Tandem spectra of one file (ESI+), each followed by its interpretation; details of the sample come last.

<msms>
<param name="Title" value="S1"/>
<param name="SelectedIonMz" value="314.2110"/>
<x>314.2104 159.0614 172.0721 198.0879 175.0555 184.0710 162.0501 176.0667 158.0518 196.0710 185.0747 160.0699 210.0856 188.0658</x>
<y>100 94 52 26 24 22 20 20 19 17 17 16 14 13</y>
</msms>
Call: Ion formula probably C20H28NO2+. Some main peaks are unassigned, so the spectrum may be mixed. Retention 4.6 min.

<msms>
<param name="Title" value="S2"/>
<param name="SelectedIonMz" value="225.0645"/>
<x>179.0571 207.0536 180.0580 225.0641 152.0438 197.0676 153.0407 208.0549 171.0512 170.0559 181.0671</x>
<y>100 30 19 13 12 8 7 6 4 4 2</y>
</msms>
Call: C13H8N2O2, seen as [M+H]+; assigned to phenazine-1-carboxylic acid, O=C(O)c1cccc2nc3ccccc3nc12. Retention 3.4 min.

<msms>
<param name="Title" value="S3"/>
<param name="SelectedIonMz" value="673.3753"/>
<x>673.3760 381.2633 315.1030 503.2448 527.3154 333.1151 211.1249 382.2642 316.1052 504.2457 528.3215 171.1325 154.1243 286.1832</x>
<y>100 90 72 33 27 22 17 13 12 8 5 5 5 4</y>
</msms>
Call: Tentatively Rha-Rha-C10-C10, CCCCCCCC(CC(=O)O)OC(=O)CC(CCCCCCC)OC1OC(C)C(O)C(O)C1OC1OC(C)C(O)C(O)C1O or a related isomer (C32H58O13, [M+Na]+). Class: Fatty Acyls. Retention 5.0 min.
Structure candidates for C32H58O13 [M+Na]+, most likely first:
Rha-Rha-C10-C10, CCCCCCCC(CC(=O)O)OC(=O)CC(CCCCCCC)OC1OC(C)C(O)C(O)C1OC1OC(C)C(O)C(O)C1O (0.64)
CCCCCCCC(CC(=O)O)OC(=O)CC(CCCCCCC)OC1OC(C)C(O)C(OC2OC(C)C(O)C(O)C2O)C1O (0.06)
CCCCCCCC(CC(=O)O)OC(=O)CC(CCCCCCC)OC1(OC2OC(C)C(O)C(O)C2O)COC(C)C(O)C1O (0.05)
CCCCCC(C)C(CC(=O)O)OC(=O)CC(OC1OC(C)C(O)C(O)C1OC1OC(C)C(O)C(O)C1O)C(C)CCCCC (0.04)
other (0.21)
Annotated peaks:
673.3760 C32H58NaO13+ precursor
527.3154 C26H48NaO9+ (C6H10O4 lost)

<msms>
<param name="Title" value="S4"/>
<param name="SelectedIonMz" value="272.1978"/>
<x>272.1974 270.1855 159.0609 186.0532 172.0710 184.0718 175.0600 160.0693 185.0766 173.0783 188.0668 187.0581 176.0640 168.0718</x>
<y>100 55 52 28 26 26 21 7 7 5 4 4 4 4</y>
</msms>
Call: Likely magnesium adduct ion: MgC13H27N3Na+. Retention 4.6 min.

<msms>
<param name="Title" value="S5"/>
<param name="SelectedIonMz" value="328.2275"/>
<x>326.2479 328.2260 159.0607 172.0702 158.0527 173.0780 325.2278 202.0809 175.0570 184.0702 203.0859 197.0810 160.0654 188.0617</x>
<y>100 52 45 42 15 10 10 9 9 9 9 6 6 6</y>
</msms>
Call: Ion formula probably C21H30NO2+. This scan alone may not settle the call. Some main peaks are unassigned, so the spectrum may be mixed. Retention 5.1 min.

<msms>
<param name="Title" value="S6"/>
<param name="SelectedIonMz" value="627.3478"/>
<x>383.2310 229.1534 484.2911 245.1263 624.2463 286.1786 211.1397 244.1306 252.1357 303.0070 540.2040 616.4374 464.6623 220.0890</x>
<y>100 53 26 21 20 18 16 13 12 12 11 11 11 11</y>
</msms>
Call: Ion formula probably C32H47N6O7+. Retention 2.9 min.
Structure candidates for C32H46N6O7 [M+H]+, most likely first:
Isoleucine, L-prolyl-phenylalanyl-prolylglycyl-prolyl-, CCC(C)C(NC(=O)C1CCCN1C(=O)CNC(=O)C1CCCN1C(=O)C(Cc1ccccc1)NC(=O)C1CCCN1)C(=O)O (0.38)
other (0.62)
Annotated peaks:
229.1534 C11H21N2O3+
211.1397 C6H19N4O4+

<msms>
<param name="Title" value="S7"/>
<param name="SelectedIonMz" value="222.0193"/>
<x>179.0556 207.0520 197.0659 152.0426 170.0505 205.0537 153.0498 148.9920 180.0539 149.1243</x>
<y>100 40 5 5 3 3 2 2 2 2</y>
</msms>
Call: Reads as metal adduct ion. Retention 3.4 min.

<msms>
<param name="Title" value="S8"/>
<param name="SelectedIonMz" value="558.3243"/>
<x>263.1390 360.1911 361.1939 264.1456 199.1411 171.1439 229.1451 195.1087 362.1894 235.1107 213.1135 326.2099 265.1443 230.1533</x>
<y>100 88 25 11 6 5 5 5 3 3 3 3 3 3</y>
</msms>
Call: [M+H]+ of C29H43N5O6; probably CC(C)C(N)C(=O)NC(C(=O)N1CCCC1C(=O)N1CCCC1C(=O)NC(Cc1ccccc1)C(=O)O)C(C)C or a near isomer. Class: Polypeptides. Retention 2.7 min.
Structure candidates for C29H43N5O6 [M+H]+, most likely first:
CC(C)C(N)C(=O)NC(C(=O)N1CCCC1C(=O)N1CCCC1C(=O)NC(Cc1ccccc1)C(=O)O)C(C)C (0.76)
other (0.24)
Annotated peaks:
263.1390 C14H19N2O3+
195.1087 C5H15N4O4+

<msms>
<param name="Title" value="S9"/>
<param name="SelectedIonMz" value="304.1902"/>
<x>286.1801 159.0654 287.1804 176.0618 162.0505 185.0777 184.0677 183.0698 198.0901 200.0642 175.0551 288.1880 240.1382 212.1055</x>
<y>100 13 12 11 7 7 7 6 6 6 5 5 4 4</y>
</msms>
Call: Ion formula probably C18H26NO3+. Retention 3.9 min.
Annotated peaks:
286.1801 C18H24NO2+ (H2O lost)
240.1382 C16H18NO+ (C2H8O2 lost)

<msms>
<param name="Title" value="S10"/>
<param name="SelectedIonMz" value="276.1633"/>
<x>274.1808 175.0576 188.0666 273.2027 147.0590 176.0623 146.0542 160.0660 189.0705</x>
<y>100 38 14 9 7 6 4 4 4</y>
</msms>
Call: Ion formula probably C16H22NO3+. This scan alone may not settle the call. Some main peaks are unassigned, so the spectrum may be mixed. Retention 4.4 min.

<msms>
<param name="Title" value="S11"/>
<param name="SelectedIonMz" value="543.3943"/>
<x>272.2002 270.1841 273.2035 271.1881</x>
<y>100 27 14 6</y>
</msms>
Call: Ion formula probably C36H51N2O2+. Retention 4.5 min.
Annotated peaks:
272.2002 C18H26NO+
270.1841 C18H24NO+

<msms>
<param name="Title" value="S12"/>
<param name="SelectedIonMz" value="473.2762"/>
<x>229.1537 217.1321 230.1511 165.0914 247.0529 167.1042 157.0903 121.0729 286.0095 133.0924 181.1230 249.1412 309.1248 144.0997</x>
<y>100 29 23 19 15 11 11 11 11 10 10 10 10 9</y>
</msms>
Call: Likely formula C25H36N4O5 ([M+H]+, ion C25H37N4O5+). Class: Polypeptides. This scan alone may not settle the call. Retention 2.8 min.
Structure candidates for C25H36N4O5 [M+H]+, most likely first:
CCC(C)C(NC(=O)C1CCCN1C(=O)C(Cc1ccccc1)NC(=O)C1CCCN1)C(=O)O (in silico) (0.15)
CC(C)CC(NC(=O)C1CCCN1C(=O)C(Cc1ccccc1)NC(=O)C1CCCN1)C(=O)O (in silico) (0.03)
other (0.82)
Annotated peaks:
249.1412 C17H17N2+
230.1511 C10H20N3O3+
229.1537 C11H21N2O3+
181.1230 C11H17O2+
167.1042 C5H15N2O4+
165.0914 C10H13O2+

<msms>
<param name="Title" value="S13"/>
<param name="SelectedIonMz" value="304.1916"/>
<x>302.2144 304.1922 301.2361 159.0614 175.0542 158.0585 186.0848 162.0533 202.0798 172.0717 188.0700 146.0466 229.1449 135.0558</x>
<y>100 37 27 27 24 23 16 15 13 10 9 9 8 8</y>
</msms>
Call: The ion is C18H26NO3+. This scan alone may not settle the call. Some main peaks are unassigned, so the spectrum may be mixed. Retention 4.9 min.

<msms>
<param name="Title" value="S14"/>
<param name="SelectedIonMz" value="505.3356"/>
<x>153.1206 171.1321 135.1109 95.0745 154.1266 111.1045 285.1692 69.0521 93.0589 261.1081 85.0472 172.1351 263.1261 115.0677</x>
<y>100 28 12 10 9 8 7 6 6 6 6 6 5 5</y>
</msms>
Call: Ion formula probably C26H49O9+. This scan alone may not settle the call. Some main peaks are unassigned, so the spectrum may be mixed. Retention 4.9 min.

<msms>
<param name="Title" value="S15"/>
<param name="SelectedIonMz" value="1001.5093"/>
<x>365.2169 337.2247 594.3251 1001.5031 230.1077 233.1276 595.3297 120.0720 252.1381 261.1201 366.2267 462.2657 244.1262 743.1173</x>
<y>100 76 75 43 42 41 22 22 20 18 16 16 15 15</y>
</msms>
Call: Ion formula probably C50H69N10O12+. Retention 2.9 min.
Structure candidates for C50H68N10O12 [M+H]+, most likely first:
CCC(C)C(NC(=O)C1CCCN1C(=O)CNC(=O)C1CCCN1C(=O)C(Cc1ccccc1)NC(=O)C1CCCN1C(=O)C(N)Cc1ccc(O)cc1)C(=O)N1CCCC1C(=O)NC(CC(N)=O)C(=O)O (0.31)
other (0.69)
Annotated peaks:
1001.5031 C50H69N10O12+ precursor
252.1381 C17H18NO+

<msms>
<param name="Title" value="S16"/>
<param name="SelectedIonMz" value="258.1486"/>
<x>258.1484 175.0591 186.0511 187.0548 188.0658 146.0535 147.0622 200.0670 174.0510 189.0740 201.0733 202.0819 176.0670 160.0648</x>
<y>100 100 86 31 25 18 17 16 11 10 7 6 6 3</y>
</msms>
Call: Ion formula probably C16H20NO2+. Some main peaks are unassigned, so the spectrum may be mixed. Retention 4.3 min.

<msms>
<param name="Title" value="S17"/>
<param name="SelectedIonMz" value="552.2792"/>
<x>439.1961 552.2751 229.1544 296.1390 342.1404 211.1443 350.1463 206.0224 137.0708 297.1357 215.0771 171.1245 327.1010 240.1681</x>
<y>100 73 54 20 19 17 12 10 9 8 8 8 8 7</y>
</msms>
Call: Likely formula C27H39N5O6 ([M+Na]+, ion C27H39N5NaO6+). This scan alone may not settle the call. Retention 2.9 min.
Structure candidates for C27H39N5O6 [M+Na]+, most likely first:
CC(C)CC(NC(=O)C1CCCN1C(=O)C(Cc1ccccc1)NC(=O)C1CCCN1C(=O)CN)C(=O)O (0.04)
CCC(C)C(NC(=O)C1CCCN1C(=O)C(Cc1ccccc1)NC(=O)C1CCCN1C(=O)CN)C(=O)O (0.04)
CCC(C)C(NC(=O)C1CCCN1C(=O)C(Cc1ccccc1)NC(=O)CNC(=O)C1CCCN1)C(=O)O (in silico) (0.04)
other (0.88)
Annotated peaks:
552.2751 C27H39N5NaO6+ precursor
327.1010 C17H15N2O5+
171.1245 C7H15N4O+
137.0708 C7H9N2O+

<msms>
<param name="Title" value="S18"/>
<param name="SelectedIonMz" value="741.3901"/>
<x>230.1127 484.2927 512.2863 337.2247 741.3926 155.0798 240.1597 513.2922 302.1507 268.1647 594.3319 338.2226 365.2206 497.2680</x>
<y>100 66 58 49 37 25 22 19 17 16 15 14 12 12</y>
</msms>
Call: Likely formula C36H52N8O9 ([M+H]+, ion C36H53N8O9+). This scan alone may not settle the call. Retention 2.7 min.
Structure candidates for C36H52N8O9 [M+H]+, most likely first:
CCC(C)C(NC(=O)C1CCCN1C(=O)CNC(=O)C1CCCN1C(=O)C(N)Cc1ccccc1)C(=O)N1CCCC1C(=O)NC(CC(N)=O)C(=O)O (0.45)
other (0.55)
Annotated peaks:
741.3926 C36H53N8O9+ precursor
240.1597 C13H22NO3+

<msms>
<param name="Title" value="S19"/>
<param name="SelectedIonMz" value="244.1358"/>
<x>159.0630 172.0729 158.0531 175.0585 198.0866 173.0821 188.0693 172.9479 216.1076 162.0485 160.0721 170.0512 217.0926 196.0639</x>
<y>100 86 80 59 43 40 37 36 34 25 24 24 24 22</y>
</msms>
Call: Ion formula probably C15H18NO2+. This scan alone may not settle the call. Some main peaks are unassigned, so the spectrum may be mixed. Retention 3.5 min.

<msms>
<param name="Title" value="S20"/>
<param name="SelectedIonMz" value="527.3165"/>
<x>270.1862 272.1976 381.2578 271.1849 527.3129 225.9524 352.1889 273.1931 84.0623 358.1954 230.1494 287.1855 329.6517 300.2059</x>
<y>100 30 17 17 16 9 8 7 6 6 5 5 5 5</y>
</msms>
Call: Ion formula probably C26H48NaO9+. Some main peaks are unassigned, so the spectrum may be mixed. Retention 4.3 min.

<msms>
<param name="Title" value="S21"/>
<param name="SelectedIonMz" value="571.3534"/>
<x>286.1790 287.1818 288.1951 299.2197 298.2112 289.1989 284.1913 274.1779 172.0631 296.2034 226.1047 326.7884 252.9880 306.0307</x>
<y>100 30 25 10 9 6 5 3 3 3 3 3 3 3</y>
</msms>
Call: Likely formula C18H23NO2 ([2M+H]+, ion C36H47N2O4+). Another ion of the same compound would help confirm this. Retention 4.4 min.
Annotated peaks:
299.2197 C17H31O4+
288.1951 C18H26NO2+
286.1790 C18H24NO2+

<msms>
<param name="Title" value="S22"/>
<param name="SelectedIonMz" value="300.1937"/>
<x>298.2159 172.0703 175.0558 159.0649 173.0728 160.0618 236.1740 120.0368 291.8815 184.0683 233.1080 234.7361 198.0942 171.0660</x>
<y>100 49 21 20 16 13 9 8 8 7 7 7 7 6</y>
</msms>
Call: Ion formula probably C19H26NO2+. This scan alone may not settle the call. Some main peaks are unassigned, so the spectrum may be mixed. Retention 4.1 min.

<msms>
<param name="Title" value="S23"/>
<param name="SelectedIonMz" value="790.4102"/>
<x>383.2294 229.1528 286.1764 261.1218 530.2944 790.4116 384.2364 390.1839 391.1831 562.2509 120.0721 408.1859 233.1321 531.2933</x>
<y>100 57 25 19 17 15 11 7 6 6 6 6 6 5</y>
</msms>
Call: Tentatively CCC(C)C(NC(=O)C1CCCN1C(=O)CNC(=O)C1CCCN1C(=O)C(Cc1ccccc1)NC(=O)C1CCCN1C(=O)C(N)Cc1ccc(O)cc1)C(=O)O or a related isomer (C41H55N7O9, [M+H]+). Retention 3.0 min.
Structure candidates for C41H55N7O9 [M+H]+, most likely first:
CCC(C)C(NC(=O)C1CCCN1C(=O)CNC(=O)C1CCCN1C(=O)C(Cc1ccccc1)NC(=O)C1CCCN1C(=O)C(N)Cc1ccc(O)cc1)C(=O)O (0.64)
CC(C)CC(NC(=O)C1CCCN1C(=O)CNC(=O)C1CCCN1C(=O)C(Cc1ccccc1)NC(=O)C1CCCN1C(=O)C(N)Cc1ccc(O)cc1)C(=O)O (in silico) (0.03)
other (0.33)
Annotated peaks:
790.4116 C41H56N7O9+ precursor
233.1321 C18H17+
229.1528 C11H21N2O3+

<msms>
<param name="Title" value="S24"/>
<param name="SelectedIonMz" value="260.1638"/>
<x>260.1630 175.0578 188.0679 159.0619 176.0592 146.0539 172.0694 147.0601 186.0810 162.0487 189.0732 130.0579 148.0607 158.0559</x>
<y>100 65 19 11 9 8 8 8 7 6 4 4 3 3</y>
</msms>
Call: The ion is C16H22NO2+. Retention 3.6 min.

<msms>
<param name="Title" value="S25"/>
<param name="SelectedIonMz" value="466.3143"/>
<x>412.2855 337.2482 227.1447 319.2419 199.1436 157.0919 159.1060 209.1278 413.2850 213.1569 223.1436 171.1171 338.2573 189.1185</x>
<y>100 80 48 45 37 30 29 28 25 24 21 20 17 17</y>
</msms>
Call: Ion formula probably C26H44NO6+. Class: Steroids and steroid derivatives. Retention 3.6 min.
Annotated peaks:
413.2850 C23H41O6+ (C3H3N lost)
412.2855 C26H38NO3+ (3 H2O lost)
338.2573 C16H36NO6+ (C10H8 lost)
319.2419 C24H31+ (C2H13NO6 lost)
227.1447 C16H19O+
171.1171 C13H15+

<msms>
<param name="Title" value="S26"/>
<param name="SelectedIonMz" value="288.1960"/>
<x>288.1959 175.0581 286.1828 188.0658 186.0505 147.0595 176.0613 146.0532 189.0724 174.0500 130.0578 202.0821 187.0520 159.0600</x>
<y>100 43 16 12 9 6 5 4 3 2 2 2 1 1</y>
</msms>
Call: Ion formula probably C18H26NO2+. This scan alone may not settle the call. Retention 4.7 min.

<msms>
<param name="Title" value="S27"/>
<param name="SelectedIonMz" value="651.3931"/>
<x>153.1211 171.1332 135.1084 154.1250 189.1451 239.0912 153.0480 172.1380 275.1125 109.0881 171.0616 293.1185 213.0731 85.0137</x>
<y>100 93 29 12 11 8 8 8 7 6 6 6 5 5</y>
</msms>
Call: Ion formula probably C32H59O13+. This scan alone may not settle the call. Some main peaks are unassigned, so the spectrum may be mixed. Retention 5.0 min.

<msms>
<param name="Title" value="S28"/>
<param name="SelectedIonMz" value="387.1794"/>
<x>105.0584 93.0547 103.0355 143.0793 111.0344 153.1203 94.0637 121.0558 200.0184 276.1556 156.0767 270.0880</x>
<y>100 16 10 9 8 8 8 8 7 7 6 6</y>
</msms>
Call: The ion is C22H27O6+. This scan alone may not settle the call. Some main peaks are unassigned, so the spectrum may be mixed. Retention 4.1 min.

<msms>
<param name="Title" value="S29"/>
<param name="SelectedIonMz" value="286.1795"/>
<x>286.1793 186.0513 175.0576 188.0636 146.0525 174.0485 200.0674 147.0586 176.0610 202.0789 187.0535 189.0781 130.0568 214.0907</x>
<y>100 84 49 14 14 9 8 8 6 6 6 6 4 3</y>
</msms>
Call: Ion formula probably C18H24NO2+. This scan alone may not settle the call. Some main peaks are unassigned, so the spectrum may be mixed. Retention 5.1 min.

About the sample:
Species: Pseudomonas aeruginosa
Instrument: microTOF LC
Strain: PA14
Genotype: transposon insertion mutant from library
Extract: ethyl acetate/methanol
Dataset: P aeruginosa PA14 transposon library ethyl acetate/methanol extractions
